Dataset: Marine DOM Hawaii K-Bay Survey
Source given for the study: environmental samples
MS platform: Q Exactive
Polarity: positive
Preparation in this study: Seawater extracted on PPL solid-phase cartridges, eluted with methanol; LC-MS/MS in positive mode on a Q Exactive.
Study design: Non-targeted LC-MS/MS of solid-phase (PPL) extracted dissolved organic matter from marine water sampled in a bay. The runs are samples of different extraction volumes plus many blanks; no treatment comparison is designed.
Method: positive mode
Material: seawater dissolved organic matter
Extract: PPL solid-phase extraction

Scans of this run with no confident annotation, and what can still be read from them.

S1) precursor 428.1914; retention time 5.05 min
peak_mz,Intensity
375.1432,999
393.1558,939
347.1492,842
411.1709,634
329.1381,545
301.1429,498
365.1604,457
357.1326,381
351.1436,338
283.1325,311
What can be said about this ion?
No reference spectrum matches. No confident formula.

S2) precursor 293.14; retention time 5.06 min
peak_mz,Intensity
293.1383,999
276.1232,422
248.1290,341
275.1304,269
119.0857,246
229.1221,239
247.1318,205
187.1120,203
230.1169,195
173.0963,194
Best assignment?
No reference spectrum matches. No confident formula. Low-mass fragments fit 119.0857 C9H11+.

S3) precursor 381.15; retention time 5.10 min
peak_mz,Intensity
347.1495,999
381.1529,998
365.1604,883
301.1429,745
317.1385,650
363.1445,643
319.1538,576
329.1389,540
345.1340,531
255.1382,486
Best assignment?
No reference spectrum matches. No confident formula.

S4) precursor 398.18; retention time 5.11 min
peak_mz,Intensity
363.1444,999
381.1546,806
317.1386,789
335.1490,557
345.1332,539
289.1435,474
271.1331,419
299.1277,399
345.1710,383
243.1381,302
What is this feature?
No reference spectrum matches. No confident formula.

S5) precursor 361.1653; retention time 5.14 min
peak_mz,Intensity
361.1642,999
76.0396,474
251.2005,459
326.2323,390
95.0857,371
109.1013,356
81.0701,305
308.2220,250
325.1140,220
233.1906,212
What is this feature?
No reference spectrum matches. No confident formula. Low-mass fragments fit 109.1013 C8H13+, 95.0857 C7H11+, 81.0701 C6H9+, 76.0396 C2H6NO2+.

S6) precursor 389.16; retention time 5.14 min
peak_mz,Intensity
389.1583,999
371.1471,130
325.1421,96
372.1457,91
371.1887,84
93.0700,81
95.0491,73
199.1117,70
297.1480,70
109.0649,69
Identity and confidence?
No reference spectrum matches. No confident formula. Low-mass fragments fit 93.0700 C7H9+.

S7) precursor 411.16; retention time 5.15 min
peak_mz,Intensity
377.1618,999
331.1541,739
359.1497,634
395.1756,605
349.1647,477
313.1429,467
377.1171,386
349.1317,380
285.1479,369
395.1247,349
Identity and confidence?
Probably not a sample metabolite as such: calcium adduct ion, CaC15H33NO7S+. Confidence 0.55.

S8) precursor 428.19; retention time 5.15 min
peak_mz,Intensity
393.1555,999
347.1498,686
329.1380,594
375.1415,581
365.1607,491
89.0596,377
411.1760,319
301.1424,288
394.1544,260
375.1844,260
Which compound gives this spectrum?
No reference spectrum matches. No confident formula. Low-mass fragments fit 89.0596 C4H9O2+. Possible markers: 89.0596 (polyethylene glycol unit).

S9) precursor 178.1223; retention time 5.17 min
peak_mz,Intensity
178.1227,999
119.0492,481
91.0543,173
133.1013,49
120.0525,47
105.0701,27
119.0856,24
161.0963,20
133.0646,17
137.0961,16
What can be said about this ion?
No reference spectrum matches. No confident formula. Low-mass fragments fit 133.1013 C10H13+, 119.0856 C9H11+, 105.0701 C8H9+, 91.0543 C7H7+. Possible markers: 91.0543 (benzyl or tropylium).

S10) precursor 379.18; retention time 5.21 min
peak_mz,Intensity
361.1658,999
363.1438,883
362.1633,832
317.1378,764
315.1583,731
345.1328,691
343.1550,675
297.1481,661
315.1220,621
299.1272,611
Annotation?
Probably not a sample metabolite as such: calcium adduct ion, CaC16H34NO4Cl+. Confidence 0.59.

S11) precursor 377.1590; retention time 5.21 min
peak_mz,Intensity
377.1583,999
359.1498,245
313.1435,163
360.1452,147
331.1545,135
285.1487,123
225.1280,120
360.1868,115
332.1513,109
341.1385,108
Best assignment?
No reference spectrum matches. No confident formula.

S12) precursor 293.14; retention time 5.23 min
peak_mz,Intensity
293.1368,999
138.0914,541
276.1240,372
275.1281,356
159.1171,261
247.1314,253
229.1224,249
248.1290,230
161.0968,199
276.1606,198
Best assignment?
Probably not a sample metabolite as such: calcium adduct ion, CaC13H23N3O2+. Confidence 0.53.

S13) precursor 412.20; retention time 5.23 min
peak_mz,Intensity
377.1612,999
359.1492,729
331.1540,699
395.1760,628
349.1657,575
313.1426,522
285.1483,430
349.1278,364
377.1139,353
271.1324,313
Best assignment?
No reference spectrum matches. No confident formula.

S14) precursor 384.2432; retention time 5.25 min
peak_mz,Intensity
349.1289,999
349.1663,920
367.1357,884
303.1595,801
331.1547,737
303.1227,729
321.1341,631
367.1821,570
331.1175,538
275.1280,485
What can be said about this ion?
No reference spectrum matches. No confident formula.

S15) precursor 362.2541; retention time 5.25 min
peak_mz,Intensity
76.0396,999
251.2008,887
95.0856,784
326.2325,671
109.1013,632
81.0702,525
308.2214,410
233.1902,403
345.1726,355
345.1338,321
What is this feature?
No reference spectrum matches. No confident formula. Low-mass fragments fit 109.1013 C8H13+, 95.0856 C7H11+, 81.0702 C6H9+, 76.0396 C2H6NO2+.

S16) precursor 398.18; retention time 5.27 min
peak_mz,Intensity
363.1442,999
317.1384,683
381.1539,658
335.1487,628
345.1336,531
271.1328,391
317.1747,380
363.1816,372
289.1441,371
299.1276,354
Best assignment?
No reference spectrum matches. No confident formula.

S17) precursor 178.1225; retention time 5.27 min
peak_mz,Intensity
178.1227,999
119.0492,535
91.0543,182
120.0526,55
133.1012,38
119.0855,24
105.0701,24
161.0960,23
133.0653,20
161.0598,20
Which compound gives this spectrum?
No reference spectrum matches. No confident formula. Low-mass fragments fit 133.1012 C10H13+, 91.0543 C7H7+. Possible markers: 91.0543 (benzyl or tropylium).

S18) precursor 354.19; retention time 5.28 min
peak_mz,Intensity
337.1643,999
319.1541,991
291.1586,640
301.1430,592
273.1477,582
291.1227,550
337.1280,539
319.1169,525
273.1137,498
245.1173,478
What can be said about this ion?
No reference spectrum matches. No confident formula.

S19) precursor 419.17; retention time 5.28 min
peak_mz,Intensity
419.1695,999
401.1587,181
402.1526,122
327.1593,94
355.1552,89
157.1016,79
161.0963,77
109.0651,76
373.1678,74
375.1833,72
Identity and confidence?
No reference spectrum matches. No confident formula. Low-mass fragments fit 157.1016 C12H13+, 109.0651 C7H9O+.

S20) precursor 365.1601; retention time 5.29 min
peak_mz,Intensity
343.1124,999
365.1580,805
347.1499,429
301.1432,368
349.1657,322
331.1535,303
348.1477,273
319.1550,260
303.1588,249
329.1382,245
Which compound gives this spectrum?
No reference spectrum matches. No confident formula.

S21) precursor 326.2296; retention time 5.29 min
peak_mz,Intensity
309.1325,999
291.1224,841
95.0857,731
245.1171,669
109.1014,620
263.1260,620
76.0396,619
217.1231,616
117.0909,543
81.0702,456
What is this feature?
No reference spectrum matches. No confident formula. Low-mass fragments fit 109.1014 C8H13+, 95.0857 C7H11+, 81.0702 C6H9+, 76.0396 C2H6NO2+.

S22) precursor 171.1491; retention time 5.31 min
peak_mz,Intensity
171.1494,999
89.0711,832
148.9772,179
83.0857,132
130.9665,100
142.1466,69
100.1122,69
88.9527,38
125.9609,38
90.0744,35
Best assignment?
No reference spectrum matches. No confident formula. Low-mass fragments fit 100.1122 C6H14N+, 89.0711 C3H9N2O+, 83.0857 C6H11+.

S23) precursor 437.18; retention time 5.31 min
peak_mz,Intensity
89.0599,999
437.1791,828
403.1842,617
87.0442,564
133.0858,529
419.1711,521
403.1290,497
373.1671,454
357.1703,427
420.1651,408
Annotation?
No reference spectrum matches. No confident formula. Low-mass fragments fit 89.0599 C4H9O2+, 87.0442 C4H7O2+. Possible markers: 89.0599 (polyethylene glycol unit).

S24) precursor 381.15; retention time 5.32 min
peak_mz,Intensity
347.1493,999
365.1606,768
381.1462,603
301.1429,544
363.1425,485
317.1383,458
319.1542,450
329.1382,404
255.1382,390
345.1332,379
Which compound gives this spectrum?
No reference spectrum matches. No confident formula.

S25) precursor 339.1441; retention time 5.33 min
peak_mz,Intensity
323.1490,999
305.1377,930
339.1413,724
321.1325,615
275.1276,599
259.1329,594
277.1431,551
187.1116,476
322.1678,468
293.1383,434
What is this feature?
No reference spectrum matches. No confident formula.

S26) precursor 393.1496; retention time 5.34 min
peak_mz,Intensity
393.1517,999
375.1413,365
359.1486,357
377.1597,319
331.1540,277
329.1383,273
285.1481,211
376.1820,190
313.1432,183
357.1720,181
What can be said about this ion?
Reads as metal adduct ion. Confidence 0.66.

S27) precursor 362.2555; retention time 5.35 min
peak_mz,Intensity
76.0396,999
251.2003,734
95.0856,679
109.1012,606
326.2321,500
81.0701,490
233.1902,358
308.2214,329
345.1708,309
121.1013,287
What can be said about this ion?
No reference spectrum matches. No confident formula. Low-mass fragments fit 121.1013 C9H13+, 109.1012 C8H13+, 95.0856 C7H11+, 81.0701 C6H9+, 76.0396 C2H6NO2+.

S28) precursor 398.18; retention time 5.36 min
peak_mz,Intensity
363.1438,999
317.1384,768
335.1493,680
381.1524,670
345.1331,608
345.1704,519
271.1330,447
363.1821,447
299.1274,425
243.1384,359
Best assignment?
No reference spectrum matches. No confident formula.

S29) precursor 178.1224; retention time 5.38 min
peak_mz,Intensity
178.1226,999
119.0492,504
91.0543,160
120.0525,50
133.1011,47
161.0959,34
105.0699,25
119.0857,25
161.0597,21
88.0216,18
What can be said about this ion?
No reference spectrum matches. No confident formula. Low-mass fragments fit 133.1011 C10H13+, 105.0699 C8H9+, 91.0543 C7H7+. Possible markers: 91.0543 (benzyl or tropylium).

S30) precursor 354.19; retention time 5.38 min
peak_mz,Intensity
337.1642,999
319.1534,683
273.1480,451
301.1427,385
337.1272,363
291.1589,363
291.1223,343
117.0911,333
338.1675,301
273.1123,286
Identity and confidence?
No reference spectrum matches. No confident formula.

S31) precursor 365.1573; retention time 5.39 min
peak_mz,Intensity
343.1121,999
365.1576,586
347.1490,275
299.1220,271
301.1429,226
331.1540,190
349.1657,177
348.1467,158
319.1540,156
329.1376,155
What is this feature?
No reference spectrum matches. No confident formula.

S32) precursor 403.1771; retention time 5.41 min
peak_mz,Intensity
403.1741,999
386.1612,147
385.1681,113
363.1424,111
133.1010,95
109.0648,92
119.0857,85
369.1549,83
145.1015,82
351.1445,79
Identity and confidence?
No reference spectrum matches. No confident formula. Low-mass fragments fit 145.1015 C11H13+, 133.1010 C10H13+, 119.0857 C9H11+.

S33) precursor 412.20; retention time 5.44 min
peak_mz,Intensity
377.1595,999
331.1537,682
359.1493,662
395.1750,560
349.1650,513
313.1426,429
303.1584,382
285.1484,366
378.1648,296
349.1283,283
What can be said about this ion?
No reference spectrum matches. No confident formula.

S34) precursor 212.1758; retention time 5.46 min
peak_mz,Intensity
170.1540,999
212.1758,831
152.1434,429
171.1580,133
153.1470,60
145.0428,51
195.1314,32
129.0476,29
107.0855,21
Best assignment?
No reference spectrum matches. No confident formula. Low-mass fragments fit 152.1434 C10H18N+.
